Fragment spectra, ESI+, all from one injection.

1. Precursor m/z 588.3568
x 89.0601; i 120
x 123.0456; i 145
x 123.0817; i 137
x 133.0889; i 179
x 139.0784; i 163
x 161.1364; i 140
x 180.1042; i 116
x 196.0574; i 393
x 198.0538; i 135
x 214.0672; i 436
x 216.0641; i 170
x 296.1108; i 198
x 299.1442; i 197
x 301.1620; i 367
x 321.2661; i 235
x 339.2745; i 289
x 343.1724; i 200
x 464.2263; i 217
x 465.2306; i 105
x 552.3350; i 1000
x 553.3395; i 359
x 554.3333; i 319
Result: Losses from the precursor: 2 H2O to 552.3350. By mass alone: 89.0601 C4H9O2+. Formula: undetermined. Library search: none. Retention time: 375 s.

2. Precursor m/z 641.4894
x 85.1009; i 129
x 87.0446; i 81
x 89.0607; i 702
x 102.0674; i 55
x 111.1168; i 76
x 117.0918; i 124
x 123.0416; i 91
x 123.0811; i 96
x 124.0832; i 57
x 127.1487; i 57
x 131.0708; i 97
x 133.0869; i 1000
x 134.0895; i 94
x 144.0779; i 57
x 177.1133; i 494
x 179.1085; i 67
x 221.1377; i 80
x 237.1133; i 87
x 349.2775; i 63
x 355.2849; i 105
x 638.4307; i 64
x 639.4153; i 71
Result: By mass alone: 127.1487 C9H19+, 117.0918 C6H13O2+, 111.1168 C8H15+, 89.0607 C4H9O2+, 87.0446 C4H7O2+, 85.1009 C6H13+. Possible markers: 89.0607 (polyethylene glycol unit). Formula: undetermined. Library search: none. Retention time: 425 s.

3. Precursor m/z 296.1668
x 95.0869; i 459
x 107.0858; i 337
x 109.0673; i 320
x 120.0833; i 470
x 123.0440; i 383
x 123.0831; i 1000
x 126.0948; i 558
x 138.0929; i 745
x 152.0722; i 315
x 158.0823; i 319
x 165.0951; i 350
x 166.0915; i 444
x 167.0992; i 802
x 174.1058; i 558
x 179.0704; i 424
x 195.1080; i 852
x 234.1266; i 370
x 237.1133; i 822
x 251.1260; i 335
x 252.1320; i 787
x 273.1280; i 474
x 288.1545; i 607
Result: By mass alone: 107.0858 C8H11+. Formula: undetermined. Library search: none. Retention time: 402 s.

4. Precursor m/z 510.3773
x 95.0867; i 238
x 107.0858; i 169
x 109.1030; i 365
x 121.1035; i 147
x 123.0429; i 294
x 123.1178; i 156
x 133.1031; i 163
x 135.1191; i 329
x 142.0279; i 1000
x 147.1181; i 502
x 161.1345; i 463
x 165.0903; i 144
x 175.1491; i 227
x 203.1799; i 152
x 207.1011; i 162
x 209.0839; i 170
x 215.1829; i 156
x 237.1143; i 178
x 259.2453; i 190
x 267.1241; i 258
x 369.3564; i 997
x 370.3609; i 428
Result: Best ion formula, uncertain: C29H52NO6+. This scan alone may not settle the call. Retention time: 464 s.
Annotated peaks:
  237.1143 C16H15NO+•
  209.0839 C14H11NO+•
  207.1011 C12H15O3+
  203.1799 C15H23+
  165.0903 C10H13O2+
  123.0429 C7H7O2+
  107.0858 C8H11+

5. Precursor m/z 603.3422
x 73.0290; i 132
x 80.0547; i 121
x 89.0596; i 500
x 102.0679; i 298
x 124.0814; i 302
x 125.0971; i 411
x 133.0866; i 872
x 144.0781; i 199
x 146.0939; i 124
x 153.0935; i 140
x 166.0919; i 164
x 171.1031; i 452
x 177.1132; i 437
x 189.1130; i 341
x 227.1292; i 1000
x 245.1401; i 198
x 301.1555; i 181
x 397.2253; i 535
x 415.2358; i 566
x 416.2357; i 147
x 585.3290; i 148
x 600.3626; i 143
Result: Losses from the precursor: H2O to 585.3290. By mass alone: 89.0596 C4H9O2+, 73.0290 C3H5O2+. Possible markers: 89.0596 (polyethylene glycol unit). Formula: undetermined. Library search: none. Retention time: 345 s.

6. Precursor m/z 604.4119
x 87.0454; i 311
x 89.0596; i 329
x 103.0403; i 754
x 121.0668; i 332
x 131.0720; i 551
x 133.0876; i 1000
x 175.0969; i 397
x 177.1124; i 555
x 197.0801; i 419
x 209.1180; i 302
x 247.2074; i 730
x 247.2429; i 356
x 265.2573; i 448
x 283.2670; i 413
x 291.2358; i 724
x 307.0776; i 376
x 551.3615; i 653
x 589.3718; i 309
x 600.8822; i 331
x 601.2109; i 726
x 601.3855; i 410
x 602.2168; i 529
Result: By mass alone: 89.0596 C4H9O2+. Possible markers: 89.0596 (polyethylene glycol unit). Formula: undetermined. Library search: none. Retention time: 418 s.

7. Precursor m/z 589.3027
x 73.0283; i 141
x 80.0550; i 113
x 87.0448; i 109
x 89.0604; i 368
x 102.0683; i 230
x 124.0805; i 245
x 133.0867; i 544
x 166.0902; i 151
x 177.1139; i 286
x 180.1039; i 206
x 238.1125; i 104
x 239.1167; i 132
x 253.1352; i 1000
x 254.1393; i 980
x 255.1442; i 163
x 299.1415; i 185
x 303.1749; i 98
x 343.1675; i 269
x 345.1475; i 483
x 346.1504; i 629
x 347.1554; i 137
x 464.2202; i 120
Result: C33H41N4O6+; most likely C33H40N4O6 as [M+H]+. No structure assigned. This scan alone may not settle the call. Retention time: 343 s.
Annotated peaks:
  346.1504 C18H22N2O5+•
  345.1475 C23H21O3+
  343.1675 C24H23O2+
  303.1749 C22H23O+
  299.1415 C22H19O+
  254.1393 C13H20NO4+
  239.1167 C15H15N2O+
  87.0448 C4H7O2+
  73.0283 C3H5O2+
Chance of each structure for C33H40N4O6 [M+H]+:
  C=CC1=C(C)C(Cc2[nH]c(Cc3[nH]c(CC4NC(=O)C(C)=C4C=C)c(C)c3CCC(=O)O)c(CCC(=O)O)c2C)NC1=O, p=0.29
  not listed, p=0.71

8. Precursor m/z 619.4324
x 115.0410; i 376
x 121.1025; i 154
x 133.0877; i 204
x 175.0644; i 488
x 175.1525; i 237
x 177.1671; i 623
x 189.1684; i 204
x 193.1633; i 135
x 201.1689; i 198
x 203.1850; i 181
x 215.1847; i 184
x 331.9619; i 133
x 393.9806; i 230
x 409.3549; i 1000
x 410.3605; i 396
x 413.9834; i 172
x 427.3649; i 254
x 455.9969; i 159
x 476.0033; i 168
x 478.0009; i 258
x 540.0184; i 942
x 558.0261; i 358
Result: Best ion formula, uncertain: C35H59N2O7+. Some main peaks are unassigned, so the spectrum may be mixed. Retention time: 390 s.

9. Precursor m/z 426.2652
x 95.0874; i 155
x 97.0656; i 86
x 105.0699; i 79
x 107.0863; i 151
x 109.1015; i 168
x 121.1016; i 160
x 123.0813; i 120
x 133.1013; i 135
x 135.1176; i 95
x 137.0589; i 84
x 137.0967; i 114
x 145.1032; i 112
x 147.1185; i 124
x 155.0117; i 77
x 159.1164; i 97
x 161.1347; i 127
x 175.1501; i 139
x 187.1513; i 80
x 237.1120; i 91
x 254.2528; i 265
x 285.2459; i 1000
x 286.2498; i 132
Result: Losses from the precursor: C2H8NO4P to 285.2459. By mass alone: 159.1164 C12H15+, 137.0967 C9H13O+, 135.1176 C10H15+, 133.1013 C10H13+, 121.1016 C9H13+, 109.1015 C8H13+, 107.0863 C8H11+, 105.0699 C8H9+, 97.0656 C6H9O+. Formula candidates: C23H40NO4S+, score 0.22. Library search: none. Retention time: 347 s.

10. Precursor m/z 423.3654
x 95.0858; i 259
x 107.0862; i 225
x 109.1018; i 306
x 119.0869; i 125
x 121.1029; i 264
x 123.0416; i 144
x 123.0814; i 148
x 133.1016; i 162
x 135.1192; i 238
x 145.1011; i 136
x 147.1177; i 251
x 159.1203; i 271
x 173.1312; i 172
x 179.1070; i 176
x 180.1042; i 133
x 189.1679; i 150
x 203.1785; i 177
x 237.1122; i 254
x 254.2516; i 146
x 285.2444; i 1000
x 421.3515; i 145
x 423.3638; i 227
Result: By mass alone: 145.1011 C11H13+, 133.1016 C10H13+, 109.1018 C8H13+, 107.0862 C8H11+, 95.0858 C7H11+. Formula: undetermined. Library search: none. Retention time: 347 s.

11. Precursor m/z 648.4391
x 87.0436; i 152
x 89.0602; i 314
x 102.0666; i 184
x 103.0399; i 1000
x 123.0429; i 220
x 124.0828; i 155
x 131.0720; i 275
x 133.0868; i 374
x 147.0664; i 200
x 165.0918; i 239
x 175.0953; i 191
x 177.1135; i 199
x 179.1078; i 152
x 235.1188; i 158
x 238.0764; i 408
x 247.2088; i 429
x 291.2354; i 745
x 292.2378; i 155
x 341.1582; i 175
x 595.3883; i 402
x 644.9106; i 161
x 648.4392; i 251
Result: By mass alone: 165.0918 C10H13O2+, 89.0602 C4H9O2+, 87.0436 C4H7O2+. Possible markers: 89.0602 (polyethylene glycol unit). Formula: undetermined. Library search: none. Retention time: 418 s.

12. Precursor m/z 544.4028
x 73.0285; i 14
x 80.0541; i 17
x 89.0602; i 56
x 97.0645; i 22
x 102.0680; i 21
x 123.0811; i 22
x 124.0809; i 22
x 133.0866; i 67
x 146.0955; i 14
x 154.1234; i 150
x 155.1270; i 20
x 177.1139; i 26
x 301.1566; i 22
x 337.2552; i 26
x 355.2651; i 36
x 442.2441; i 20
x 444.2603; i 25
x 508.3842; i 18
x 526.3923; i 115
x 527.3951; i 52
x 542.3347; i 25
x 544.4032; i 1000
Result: Best ion formula, uncertain: C26H58NO10+. This spectrum alone may not be enough to confirm it. Retention time: 341 s.
Annotated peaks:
  544.4032 C26H58NO10+ precursor
  526.3923 C26H56NO9+ (H2O lost)
  508.3842 C26H54NO8+ (2 H2O lost)
  337.2552 C17H37O6+
  177.1139 C11H15NO+•
  154.1234 C9H16NO+
  133.0866 C6H13O3+
  97.0645 C6H9O+
  89.0602 C4H9O2+
  73.0285 C3H5O2+

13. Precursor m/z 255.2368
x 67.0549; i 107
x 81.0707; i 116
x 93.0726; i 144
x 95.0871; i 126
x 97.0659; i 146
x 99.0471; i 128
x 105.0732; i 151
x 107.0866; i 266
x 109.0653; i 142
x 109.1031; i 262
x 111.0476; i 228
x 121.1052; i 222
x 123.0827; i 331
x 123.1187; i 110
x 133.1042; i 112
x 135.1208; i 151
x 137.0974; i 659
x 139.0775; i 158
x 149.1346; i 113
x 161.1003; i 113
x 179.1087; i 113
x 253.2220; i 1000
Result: Formula: undetermined. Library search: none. Retention time: 377 s.

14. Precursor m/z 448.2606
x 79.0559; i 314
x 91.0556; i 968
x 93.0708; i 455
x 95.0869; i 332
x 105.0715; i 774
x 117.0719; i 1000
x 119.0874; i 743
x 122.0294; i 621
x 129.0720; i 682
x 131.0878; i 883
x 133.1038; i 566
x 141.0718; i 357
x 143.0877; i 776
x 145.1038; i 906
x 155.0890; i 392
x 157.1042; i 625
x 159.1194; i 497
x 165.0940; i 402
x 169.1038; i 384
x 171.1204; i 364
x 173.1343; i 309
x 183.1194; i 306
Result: By mass alone: 93.0708 C7H9+. Formula: undetermined. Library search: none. Retention time: 350 s.

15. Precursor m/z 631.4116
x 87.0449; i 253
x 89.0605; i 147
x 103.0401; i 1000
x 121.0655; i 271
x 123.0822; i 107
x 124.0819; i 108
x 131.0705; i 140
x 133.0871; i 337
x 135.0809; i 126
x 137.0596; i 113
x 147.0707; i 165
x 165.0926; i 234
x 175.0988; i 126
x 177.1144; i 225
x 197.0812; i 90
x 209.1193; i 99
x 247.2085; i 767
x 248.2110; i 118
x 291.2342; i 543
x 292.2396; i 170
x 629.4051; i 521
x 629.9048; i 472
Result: By mass alone: 135.0809 C9H11O+, 131.0705 C6H11O3+, 121.0655 C8H9O+, 89.0605 C4H9O2+, 87.0449 C4H7O2+. Formula: undetermined. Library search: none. Retention time: 417 s.

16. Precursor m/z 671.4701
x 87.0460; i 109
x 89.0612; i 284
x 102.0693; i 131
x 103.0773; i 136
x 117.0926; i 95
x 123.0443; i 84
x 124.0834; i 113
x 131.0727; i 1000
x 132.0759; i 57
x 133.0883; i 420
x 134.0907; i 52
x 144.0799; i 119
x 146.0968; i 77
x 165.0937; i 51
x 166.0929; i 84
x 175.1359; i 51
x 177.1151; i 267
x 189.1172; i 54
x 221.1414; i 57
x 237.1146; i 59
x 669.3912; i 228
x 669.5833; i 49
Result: By mass alone: 146.0968 C10H12N+, 144.0799 C10H10N+, 123.0443 C7H7O2+. Formula: undetermined. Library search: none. Retention time: 351 s.

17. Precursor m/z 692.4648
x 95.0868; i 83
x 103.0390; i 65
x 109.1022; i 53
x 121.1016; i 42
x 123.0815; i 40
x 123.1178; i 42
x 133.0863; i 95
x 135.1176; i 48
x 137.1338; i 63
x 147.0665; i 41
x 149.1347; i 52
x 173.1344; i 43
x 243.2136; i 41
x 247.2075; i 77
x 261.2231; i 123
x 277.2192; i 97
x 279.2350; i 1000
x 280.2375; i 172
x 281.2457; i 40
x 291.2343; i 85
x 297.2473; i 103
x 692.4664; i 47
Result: By mass alone: 133.0863 C6H13O3+, 103.0390 C4H7O3+. Formula: undetermined. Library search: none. Retention time: 418 s.

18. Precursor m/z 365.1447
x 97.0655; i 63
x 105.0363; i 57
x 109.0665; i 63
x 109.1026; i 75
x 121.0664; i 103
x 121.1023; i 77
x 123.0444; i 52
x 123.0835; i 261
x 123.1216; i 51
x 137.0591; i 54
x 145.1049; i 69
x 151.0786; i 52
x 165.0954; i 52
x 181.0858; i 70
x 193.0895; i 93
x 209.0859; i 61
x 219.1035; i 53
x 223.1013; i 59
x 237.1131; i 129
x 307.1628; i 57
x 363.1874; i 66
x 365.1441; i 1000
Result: By mass alone: 123.0444 C7H7O2+, 97.0655 C6H9O+. Formula: undetermined. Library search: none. Retention time: 388 s.

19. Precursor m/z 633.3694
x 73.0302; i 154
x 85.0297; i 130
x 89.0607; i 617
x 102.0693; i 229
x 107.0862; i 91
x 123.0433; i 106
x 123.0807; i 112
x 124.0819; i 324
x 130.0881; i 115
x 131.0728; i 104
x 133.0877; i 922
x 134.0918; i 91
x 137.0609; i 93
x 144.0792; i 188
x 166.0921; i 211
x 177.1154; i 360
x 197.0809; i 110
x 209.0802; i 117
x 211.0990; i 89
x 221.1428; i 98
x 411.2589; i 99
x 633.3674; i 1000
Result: By mass alone: 107.0862 C8H11+. Formula: undetermined. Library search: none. Retention time: 354 s.

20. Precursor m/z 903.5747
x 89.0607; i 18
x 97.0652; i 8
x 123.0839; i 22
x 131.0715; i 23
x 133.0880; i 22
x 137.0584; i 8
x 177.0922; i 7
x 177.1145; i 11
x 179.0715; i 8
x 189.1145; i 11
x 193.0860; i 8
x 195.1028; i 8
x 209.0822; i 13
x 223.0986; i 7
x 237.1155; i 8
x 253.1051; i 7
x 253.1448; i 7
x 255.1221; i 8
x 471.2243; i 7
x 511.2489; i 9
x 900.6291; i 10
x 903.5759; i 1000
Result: By mass alone: 97.0652 C6H9O+. Formula: undetermined. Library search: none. Retention time: 412 s.

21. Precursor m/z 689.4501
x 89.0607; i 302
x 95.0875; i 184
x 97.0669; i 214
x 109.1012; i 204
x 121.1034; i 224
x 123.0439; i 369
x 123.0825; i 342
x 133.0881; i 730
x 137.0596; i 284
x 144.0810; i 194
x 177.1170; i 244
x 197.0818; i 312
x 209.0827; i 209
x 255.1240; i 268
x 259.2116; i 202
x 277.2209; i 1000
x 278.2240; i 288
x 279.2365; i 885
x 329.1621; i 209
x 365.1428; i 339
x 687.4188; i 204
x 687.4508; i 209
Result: By mass alone: 144.0810 C10H10N+, 109.1012 C8H13+, 89.0607 C4H9O2+. Possible markers: 89.0607 (polyethylene glycol unit). Formula: undetermined. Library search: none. Retention time: 404 s.

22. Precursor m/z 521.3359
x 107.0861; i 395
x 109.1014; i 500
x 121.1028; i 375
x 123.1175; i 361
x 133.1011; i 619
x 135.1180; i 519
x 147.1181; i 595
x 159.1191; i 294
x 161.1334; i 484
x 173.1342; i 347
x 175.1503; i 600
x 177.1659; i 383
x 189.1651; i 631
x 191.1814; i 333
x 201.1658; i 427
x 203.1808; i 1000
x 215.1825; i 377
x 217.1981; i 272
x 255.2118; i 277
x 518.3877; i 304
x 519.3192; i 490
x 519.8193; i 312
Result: Best ion formula, uncertain: C30H50O5P+. This scan alone may not settle the call. Retention time: 356 s.

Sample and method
Organism or sample type: Homo sapiens
Instrument: maXis
Study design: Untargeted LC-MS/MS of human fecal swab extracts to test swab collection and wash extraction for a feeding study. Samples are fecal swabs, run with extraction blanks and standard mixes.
Sample metadata: extract: 90% ethanol, resuspended in 50% methanol; method: C18 RP-UHPLC, positive ESI, Bruker maXis Impact HD; material: feces (swab extract)
Data set: feeding study
